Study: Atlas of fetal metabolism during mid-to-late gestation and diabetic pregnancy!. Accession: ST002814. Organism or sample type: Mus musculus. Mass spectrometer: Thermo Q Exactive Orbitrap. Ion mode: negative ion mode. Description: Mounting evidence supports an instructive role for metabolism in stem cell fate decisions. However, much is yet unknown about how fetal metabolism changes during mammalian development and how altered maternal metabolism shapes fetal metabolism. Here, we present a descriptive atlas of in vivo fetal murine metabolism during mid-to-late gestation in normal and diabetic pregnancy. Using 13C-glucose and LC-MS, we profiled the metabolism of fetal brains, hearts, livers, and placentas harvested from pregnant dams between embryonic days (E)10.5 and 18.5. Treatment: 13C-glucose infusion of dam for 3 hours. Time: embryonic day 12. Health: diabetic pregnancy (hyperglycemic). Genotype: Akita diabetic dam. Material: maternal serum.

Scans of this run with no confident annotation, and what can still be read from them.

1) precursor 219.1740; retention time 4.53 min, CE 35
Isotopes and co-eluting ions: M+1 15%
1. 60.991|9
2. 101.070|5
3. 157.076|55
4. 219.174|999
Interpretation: Ion formula probably C15H23O-. A better scan would help confirm this.

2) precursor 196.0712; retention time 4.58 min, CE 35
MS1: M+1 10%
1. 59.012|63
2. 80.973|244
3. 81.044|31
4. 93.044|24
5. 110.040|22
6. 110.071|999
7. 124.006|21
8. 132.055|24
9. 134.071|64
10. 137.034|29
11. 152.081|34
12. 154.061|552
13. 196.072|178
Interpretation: [M-H]- of C8H11N3O3; best candidate, uncertain: N-Acetylhistidine, CC(=O)NC(Cc1cnc[nH]1)C(=O)O.

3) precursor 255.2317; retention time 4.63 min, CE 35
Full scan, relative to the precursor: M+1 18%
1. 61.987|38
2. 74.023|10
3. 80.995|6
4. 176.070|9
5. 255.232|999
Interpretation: Ion formula probably C16H31O2-.

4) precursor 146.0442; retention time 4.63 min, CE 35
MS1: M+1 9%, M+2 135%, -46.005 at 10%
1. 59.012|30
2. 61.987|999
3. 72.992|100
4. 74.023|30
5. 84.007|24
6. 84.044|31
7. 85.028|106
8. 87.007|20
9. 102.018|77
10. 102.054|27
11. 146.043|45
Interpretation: Ion formula C5H8NO4-; adduct and structure open. A better scan would help confirm this. Much of the strong signal is not assigned to this ion.

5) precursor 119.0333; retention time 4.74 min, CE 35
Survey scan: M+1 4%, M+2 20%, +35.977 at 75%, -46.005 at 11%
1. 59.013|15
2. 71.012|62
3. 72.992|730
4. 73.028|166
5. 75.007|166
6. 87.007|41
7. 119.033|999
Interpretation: Losses from the precursor: CH2O2 to 73.028, C2H6O to 72.992. No confident formula. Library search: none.

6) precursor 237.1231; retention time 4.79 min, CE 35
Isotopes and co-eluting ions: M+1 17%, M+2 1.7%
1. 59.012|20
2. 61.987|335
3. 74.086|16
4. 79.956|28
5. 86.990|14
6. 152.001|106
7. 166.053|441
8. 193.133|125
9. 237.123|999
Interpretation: Ion formula probably C12H17N2O3-. A better scan would help confirm this.

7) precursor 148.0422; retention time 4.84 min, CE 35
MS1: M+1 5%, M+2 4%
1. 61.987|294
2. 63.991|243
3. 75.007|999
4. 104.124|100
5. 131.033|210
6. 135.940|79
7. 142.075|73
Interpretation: Ion formula C5H10NO2S-; adduct and structure open. A better scan would help confirm this. Much of the strong signal is not assigned to this ion.

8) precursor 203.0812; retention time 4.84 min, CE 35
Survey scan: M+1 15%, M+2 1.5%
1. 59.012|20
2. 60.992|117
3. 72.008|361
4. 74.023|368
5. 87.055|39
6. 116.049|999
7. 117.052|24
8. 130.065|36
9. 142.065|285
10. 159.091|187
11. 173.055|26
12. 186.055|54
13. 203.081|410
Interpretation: Ion formula probably C11H11N2O2-. The call may need more than this one scan. Much of the strong signal is not assigned to this ion.

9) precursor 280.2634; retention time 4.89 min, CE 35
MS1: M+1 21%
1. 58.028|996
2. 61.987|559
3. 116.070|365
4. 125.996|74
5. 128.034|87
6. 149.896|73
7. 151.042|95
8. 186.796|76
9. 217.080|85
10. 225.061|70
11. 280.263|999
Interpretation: Ion formula probably C18H34NO-. A better scan would help confirm this.

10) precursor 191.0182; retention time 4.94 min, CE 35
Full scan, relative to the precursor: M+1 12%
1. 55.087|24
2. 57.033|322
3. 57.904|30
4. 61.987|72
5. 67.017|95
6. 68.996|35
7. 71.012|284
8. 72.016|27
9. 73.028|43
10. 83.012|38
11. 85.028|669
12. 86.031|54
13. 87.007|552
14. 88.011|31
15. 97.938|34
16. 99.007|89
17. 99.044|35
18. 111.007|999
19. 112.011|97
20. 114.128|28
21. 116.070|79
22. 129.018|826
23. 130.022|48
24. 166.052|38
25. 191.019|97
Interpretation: Ion formula C6H7O7-; adduct and structure open. Much of the strong signal is not assigned to this ion.

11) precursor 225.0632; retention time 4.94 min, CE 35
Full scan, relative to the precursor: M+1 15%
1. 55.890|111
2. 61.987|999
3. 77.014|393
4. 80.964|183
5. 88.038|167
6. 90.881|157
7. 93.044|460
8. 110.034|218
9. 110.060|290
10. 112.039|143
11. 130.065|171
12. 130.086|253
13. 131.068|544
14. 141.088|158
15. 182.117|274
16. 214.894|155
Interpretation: Ion formula C11H10N2NaO2-; adduct and structure open. This ion alone may not settle the call. Much of the strong signal is not assigned to this ion.

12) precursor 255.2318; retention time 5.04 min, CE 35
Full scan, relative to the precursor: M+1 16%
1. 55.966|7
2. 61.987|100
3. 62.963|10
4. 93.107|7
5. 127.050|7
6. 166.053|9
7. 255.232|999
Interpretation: Ion formula probably C16H31O2-.

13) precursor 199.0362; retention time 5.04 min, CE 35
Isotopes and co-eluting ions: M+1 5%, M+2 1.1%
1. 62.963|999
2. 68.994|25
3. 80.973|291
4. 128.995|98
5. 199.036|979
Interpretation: Ion formula probably C5H12O6P-. Much of the strong signal is not assigned to this ion.

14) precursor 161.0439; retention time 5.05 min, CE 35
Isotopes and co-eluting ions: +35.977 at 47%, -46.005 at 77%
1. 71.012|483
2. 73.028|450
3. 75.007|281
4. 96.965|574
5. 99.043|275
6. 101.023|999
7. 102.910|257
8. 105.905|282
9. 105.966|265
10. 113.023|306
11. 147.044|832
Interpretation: Ion formula probably C6H9O5-. Much of the strong signal is not assigned to this ion.

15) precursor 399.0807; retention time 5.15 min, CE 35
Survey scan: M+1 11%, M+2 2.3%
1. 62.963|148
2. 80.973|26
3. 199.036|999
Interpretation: The ion at 199.036 would be the monomer if this is a proton-bound dimer. Candidate ion formulas, none certain: C19H15N2O8- (score 0.10, explains 69%); C21H20O4PS- (score 0.10, explains 69%). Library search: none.

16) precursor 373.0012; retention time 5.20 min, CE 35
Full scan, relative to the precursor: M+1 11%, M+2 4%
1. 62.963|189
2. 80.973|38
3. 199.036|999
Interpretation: Candidate ion formulas, none certain: C9H15N2O8P2S- (score 0.08, explains 63%). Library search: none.
